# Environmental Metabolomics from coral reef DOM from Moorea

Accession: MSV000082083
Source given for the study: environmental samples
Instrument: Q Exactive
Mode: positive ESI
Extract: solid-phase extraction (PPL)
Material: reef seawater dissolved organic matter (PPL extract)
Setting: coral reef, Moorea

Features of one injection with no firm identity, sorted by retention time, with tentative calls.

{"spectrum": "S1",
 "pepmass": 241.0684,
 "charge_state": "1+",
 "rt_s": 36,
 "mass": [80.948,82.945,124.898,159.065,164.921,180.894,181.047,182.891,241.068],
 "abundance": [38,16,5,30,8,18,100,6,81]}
Small ions: 159.065 C7H11O4+.

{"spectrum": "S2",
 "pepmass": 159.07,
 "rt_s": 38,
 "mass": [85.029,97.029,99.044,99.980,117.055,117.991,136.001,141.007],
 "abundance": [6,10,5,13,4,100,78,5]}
Likely inorganic or metal-containing ion. This scan alone may not settle the call.

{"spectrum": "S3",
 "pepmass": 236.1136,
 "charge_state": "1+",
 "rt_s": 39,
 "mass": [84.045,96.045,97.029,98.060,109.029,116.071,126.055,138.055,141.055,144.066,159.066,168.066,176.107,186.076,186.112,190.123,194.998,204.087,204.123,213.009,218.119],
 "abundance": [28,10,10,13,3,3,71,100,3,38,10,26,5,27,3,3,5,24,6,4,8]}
Small ions: 159.066 C7H11O4+, 144.066 C6H10NO3+, 98.060 C5H8NO+, 84.045 C4H6NO+. Commonly read as 84.045 (glutamate or glutamine fragment), though other structures fit.

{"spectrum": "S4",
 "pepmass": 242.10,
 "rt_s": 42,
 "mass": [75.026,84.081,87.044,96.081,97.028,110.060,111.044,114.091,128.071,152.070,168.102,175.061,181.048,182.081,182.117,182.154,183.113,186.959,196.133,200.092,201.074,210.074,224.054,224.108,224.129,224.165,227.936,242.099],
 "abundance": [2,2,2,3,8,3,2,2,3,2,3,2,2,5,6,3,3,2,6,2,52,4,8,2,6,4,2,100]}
Small ions: 128.071 C6H10NO2+, 96.081 C6H10N+.

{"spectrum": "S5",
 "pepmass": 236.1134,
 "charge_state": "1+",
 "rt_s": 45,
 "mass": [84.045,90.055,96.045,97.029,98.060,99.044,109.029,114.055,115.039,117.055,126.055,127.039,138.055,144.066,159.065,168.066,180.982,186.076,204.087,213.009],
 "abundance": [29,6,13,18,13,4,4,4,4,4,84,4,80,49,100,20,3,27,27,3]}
Small ions: 159.065 C7H11O4+, 144.066 C6H10NO3+, 98.060 C5H8NO+, 90.055 C3H8NO2+, 84.045 C4H6NO+. Commonly read as 84.045 (glutamate or glutamine fragment), though other structures fit.

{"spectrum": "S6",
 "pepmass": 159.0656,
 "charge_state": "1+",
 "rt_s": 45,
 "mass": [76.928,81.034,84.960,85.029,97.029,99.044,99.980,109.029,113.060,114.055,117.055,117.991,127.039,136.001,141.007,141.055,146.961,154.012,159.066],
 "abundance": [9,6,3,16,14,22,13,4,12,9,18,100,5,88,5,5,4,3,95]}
Small ions: 117.055 C5H9O3+, 114.055 C5H8NO2+, 113.060 C6H9O2+, 99.044 C5H7O2+, 97.029 C5H5O2+, 85.029 C4H5O2+, 81.034 C5H5O+.

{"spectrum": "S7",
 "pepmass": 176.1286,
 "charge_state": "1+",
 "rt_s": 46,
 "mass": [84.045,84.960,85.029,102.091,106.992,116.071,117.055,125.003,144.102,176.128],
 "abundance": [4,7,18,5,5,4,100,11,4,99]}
Small ions: 117.055 C5H9O3+.

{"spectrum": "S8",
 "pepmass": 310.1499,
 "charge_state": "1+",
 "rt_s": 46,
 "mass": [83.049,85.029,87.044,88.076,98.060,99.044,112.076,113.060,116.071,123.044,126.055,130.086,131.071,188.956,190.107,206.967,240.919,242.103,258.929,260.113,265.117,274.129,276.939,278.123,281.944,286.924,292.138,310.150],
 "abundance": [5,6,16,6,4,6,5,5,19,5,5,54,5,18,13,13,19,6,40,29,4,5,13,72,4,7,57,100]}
Small ions: 131.071 C6H11O3+, 130.086 C6H12NO2+, 116.071 C5H10NO2+, 113.060 C6H9O2+, 112.076 C6H10NO+, 99.044 C5H7O2+, 98.060 C5H8NO+, 88.076 C4H10NO+, 87.044 C4H7O2+, 85.029 C4H5O2+, 83.049 C5H7O+.

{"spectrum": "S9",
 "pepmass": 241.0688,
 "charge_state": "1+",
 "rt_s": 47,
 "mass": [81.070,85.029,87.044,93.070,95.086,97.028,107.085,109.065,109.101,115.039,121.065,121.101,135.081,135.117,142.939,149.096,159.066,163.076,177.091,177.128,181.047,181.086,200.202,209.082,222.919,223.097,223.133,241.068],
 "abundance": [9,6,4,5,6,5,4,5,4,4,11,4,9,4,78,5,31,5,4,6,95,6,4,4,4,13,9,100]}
Small ions: 159.066 C7H11O4+, 135.081 C9H11O+, 121.065 C8H9O+, 109.065 C7H9O+, 97.028 C5H5O2+, 93.070 C7H9+, 85.029 C4H5O2+, 81.070 C6H9+.

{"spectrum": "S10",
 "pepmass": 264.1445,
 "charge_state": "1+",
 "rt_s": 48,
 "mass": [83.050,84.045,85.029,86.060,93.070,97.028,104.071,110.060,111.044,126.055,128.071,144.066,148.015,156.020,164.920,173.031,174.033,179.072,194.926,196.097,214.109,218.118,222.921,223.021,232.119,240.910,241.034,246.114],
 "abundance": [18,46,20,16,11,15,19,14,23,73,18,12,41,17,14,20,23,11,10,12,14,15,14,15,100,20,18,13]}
Small ions: 128.071 C6H10NO2+, 104.071 C4H10NO2+, 86.060 C4H8NO+, 85.029 C4H5O2+, 84.045 C4H6NO+, 83.050 C5H7O+. Commonly read as 84.045 (glutamate or glutamine fragment), though other structures fit.

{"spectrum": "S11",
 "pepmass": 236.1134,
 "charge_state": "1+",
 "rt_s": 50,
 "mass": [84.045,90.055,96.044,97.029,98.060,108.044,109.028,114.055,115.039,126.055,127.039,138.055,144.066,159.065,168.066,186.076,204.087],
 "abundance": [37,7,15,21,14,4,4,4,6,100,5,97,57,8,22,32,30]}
Small ions: 159.065 C7H11O4+, 144.066 C6H10NO3+, 115.039 C5H7O3+, 98.060 C5H8NO+, 90.055 C3H8NO2+, 84.045 C4H6NO+. Commonly read as 84.045 (glutamate or glutamine fragment), though other structures fit.

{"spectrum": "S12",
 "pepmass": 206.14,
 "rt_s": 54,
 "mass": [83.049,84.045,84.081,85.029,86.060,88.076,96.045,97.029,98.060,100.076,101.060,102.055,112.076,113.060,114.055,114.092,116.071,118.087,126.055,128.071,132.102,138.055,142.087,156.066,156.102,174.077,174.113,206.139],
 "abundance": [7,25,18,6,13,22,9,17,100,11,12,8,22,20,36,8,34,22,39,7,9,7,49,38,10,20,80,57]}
Small ions: 174.113 C8H16NO3+, 132.102 C6H14NO2+, 118.087 C5H12NO2+, 116.071 C5H10NO2+, 114.092 C6H12NO+, 102.055 C4H8NO2+, 101.060 C5H9O2+, 100.076 C5H10NO+, 88.076 C4H10NO+, 86.060 C4H8NO+, 84.081 C5H10N+. Commonly read as 84.081 (lysine or pipecolate immonium), though other structures fit.

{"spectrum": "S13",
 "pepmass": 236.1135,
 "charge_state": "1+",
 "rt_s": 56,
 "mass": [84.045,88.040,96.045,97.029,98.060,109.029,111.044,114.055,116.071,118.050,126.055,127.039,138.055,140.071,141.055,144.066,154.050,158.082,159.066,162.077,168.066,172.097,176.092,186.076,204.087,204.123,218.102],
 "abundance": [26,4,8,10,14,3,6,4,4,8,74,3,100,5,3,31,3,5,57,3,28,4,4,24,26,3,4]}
Small ions: 159.066 C7H11O4+, 158.082 C7H12NO3+, 144.066 C6H10NO3+, 118.050 C4H8NO3+, 98.060 C5H8NO+, 84.045 C4H6NO+. Commonly read as 84.045 (glutamate or glutamine fragment), though other structures fit.

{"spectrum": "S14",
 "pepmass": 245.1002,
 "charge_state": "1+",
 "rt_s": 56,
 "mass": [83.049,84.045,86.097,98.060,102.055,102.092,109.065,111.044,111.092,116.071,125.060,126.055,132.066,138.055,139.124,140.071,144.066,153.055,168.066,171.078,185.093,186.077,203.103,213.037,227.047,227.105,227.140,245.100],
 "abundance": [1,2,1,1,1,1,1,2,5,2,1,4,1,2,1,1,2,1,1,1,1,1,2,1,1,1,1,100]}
Small ions: 168.066 C8H10NO3+, 140.071 C7H10NO2+, 138.055 C7H8NO2+, 126.055 C6H8NO2+, 116.071 C5H10NO2+, 111.092 C6H11N2+, 111.044 C6H7O2+, 109.065 C7H9O+, 102.092 C5H12NO+, 102.055 C4H8NO2+, 98.060 C5H8NO+, 86.097 C5H12N+, 84.045 C4H6NO+, 83.049 C5H7O+. Commonly read as 86.097 (leucine or isoleucine immonium), 84.045 (glutamate or glutamine fragment), though other structures fit.

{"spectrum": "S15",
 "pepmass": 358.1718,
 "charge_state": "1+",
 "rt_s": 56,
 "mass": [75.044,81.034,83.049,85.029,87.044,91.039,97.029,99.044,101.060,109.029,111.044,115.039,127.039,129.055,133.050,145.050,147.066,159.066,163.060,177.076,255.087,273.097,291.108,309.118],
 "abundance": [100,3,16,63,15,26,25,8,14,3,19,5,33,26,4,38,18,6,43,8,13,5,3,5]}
Small ions: 163.060 C6H11O5+, 147.066 C6H11O4+, 145.050 C6H9O4+, 129.055 C6H9O3+, 127.039 C6H7O3+, 111.044 C6H7O2+, 101.060 C5H9O2+, 99.044 C5H7O2+, 97.029 C5H5O2+, 91.039 C3H7O3+, 87.044 C4H7O2+, 85.029 C4H5O2+, 83.049 C5H7O+, 75.044 C3H7O2+. Commonly read as 163.060 (hexose oxonium), though other structures fit.

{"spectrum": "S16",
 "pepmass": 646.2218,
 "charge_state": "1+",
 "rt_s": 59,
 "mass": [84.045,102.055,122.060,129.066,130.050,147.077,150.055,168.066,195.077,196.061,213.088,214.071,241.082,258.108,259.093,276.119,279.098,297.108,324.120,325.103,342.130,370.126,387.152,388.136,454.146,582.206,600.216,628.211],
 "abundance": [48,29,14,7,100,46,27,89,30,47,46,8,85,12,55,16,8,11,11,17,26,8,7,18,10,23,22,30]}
Small ions: 168.066 C8H10NO3+, 147.077 C5H11N2O3+, 130.050 C5H8NO3+, 129.066 C5H9N2O2+, 122.060 C7H8NO+, 102.055 C4H8NO2+, 84.045 C4H6NO+. Commonly read as 84.045 (glutamate or glutamine fragment), though other structures fit.

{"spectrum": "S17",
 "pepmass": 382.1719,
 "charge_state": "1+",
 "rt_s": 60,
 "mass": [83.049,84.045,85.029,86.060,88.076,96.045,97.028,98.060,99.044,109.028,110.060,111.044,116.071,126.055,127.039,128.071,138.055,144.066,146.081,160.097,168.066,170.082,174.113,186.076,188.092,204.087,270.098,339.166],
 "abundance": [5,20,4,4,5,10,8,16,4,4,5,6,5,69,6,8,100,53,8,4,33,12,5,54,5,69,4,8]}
Small ions: 174.113 C8H16NO3+, 170.082 C8H12NO3+, 168.066 C8H10NO3+, 146.081 C6H12NO3+, 144.066 C6H10NO3+, 138.055 C7H8NO2+, 128.071 C6H10NO2+, 127.039 C6H7O3+, 126.055 C6H8NO2+, 111.044 C6H7O2+, 98.060 C5H8NO+, 97.028 C5H5O2+, 96.045 C5H6NO+, 88.076 C4H10NO+, 84.045 C4H6NO+, 83.049 C5H7O+. Commonly read as 84.045 (glutamate or glutamine fragment), though other structures fit.

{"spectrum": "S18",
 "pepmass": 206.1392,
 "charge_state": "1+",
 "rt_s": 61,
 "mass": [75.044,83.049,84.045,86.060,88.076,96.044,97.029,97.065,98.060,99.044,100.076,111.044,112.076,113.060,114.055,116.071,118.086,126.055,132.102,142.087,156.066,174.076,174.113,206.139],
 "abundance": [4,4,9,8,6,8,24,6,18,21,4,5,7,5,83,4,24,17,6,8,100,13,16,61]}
Small ions: 174.113 C8H16NO3+, 132.102 C6H14NO2+, 118.086 C5H12NO2+, 88.076 C4H10NO+, 86.060 C4H8NO+.

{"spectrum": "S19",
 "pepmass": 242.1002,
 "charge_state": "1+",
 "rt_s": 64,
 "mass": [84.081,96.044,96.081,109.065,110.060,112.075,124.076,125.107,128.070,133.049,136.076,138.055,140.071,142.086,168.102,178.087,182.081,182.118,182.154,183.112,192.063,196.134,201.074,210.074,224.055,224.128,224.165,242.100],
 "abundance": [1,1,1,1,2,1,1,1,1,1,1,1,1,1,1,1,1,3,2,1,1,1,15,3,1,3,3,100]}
Small ions: 142.086 C7H12NO2+, 128.070 C6H10NO2+, 112.075 C6H10NO+, 96.081 C6H10N+, 96.044 C5H6NO+, 84.081 C5H10N+.
